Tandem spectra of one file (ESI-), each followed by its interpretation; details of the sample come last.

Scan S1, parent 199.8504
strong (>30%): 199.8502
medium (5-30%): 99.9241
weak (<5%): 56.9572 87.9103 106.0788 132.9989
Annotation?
Likely inorganic or metal-containing ion. Confidence 0.65. Retention time: 16.0 min. Collision energy 21.5.

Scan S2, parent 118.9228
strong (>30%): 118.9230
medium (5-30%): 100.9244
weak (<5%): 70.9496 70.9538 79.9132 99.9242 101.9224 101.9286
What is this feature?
Likely inorganic or metal-containing ion. Confidence 0.80. The spectrum may be mixed. Retention time: 16.0 min. Collision energy 21.5.

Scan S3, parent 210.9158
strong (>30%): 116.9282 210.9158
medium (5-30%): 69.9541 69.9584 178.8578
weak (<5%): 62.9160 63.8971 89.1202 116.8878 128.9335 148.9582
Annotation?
Likely inorganic or metal-containing ion. Confidence 0.80. Retention time: 16.0 min. Collision energy 21.5.

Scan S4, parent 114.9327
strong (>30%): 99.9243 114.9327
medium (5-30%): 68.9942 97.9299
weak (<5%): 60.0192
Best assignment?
Likely inorganic or metal-containing ion. This scan alone may not settle the call. Confidence 0.78. Retention time: 16.0 min. Collision energy 21.5.

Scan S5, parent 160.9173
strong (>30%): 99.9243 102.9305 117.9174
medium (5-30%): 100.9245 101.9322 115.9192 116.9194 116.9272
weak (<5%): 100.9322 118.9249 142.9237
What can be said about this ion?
Likely inorganic or metal-containing ion. Confidence 0.80. The spectrum may be mixed. Retention time: 16.0 min. Collision energy 21.5.

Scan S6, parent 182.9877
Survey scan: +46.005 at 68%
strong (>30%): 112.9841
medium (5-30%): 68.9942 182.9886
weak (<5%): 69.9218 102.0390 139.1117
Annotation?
Likely inorganic or metal-containing ion. This scan alone may not settle the call. Confidence 0.78. Retention time: 15.9 min. Collision energy 21.5.

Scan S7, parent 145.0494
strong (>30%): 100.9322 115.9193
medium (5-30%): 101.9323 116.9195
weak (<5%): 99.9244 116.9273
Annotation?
Likely inorganic or metal-containing ion. Confidence 0.80. The spectrum may be mixed. Retention time: 16.0 min. Collision energy 21.5.

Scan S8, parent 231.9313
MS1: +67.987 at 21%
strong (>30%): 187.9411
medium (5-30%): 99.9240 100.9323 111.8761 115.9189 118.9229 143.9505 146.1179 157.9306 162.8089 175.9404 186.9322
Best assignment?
Likely inorganic or metal-containing ion. Confidence 0.80. Retention time: 16.0 min. Collision energy 21.5.

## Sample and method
Source: Solanum lycopersicum
MS platform: Thermo Q Exactive Plus Orbitrap
Treatment: hypoxia (48 h waterlogging)
Method: C30 reversed phase, negative mode
Material: roots
Strain: Moneymaker
Extract: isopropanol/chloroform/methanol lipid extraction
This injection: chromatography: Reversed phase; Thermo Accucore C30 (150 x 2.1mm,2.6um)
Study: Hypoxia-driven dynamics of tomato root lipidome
